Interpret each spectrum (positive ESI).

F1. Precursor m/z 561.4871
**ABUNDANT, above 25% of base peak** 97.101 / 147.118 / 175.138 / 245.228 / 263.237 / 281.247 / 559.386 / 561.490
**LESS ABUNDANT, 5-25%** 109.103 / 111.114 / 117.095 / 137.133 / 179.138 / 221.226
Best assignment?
Tentative composition C36H65O4+. tR 614 s.

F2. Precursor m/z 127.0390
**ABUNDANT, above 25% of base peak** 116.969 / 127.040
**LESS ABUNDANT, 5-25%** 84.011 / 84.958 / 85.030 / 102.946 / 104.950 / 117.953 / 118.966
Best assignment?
Tentative composition C6H7O3+. This scan alone may not settle the call. tR 624 s.

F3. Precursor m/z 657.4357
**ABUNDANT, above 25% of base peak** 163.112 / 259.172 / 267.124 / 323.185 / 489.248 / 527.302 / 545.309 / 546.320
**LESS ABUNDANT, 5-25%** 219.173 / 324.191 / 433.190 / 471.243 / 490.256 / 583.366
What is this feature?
Tentatively CC(C)(C)c1cc(CCC(=O)OCC(CO)(CO)COC(=O)CCc2cc(C(C)(C)C)c(O)c(C(C)(C)C)c2)cc(C(C)(C)C)c1O or a related isomer (C39H60O8, [M+H]+). Class: Benzene and substituted derivatives. Estimated probability 0.52. tR 622 s.
Peaks: 583.366 = C35H51O7+; 545.309 = C31H45O8+; 527.302 = C31H43O7+; 489.248 = C27H37O8+; 433.190 = C23H29O8+; 323.185 = C18H27O5+; 267.124 = C14H19O5+; 259.172 = C17H23O2+; 163.112 = C11H15O+
Chance of each structure for C39H60O8 [M+H]+: CC(C)(C)c1cc(CCC(=O)OCC(CO)(CO)COC(=O)CCc2cc(C(C)(C)C)c(O)c(C(C)(C)C)c2)cc(C(C)(C)C)c1O: 35%; CC(C)(C)c1cc(CCC(=O)OCC(C)(COC(=O)CCc2cc(C(C)(C)C)c(O)c(C(C)(C)C)c2)C(O)O)cc(C(C)(C)C)c1O: 4%; something else: 61%

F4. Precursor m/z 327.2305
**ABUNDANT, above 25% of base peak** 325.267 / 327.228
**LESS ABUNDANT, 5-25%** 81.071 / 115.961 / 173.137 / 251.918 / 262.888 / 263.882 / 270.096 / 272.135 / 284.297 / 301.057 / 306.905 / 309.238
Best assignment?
Composition C20H32NaO2+; not identified further. Another ion of the same compound would help confirm this. tR 610 s.

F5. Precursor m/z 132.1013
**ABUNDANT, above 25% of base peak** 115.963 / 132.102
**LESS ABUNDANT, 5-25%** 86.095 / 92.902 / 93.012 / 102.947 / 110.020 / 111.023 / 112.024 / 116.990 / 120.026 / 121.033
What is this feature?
Composition C6H14NO2+; not identified further. This scan alone may not settle the call. tR 584 s.

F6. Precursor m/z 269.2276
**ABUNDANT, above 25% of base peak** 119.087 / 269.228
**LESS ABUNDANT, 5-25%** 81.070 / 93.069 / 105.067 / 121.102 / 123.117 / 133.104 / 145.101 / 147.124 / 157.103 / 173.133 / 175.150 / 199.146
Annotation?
Tentative composition C20H29+. Estimated probability 0.86. tR 603 s.
Peaks: 269.228 = C20H29+ (precursor); 173.133 = C13H17+; 157.103 = C12H13+; 145.101 = C11H13+; 123.117 = C9H15+; 121.102 = C9H13+; 119.087 = C9H11+; 93.069 = C7H9+; 81.070 = C6H9+

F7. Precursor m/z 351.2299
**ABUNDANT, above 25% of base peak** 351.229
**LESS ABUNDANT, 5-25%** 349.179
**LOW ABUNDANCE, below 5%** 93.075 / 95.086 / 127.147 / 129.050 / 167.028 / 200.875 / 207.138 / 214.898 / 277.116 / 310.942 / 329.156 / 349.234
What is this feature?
Composition C22H32NaO2+; not identified further. Another ion of the same compound would help confirm this. tR 601 s.

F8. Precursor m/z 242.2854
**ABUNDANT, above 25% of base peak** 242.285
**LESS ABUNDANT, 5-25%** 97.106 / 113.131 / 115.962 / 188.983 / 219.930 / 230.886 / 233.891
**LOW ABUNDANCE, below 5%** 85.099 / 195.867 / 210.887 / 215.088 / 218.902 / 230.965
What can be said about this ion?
Composition C16H36N+; not identified further. This scan alone may not settle the call. tR 631 s.

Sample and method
Species: Mus musculus
Acquired on: Bruker impact HD (Q-TOF)
This injection: material: maternal liver; time: embryonic day 17.5
Study: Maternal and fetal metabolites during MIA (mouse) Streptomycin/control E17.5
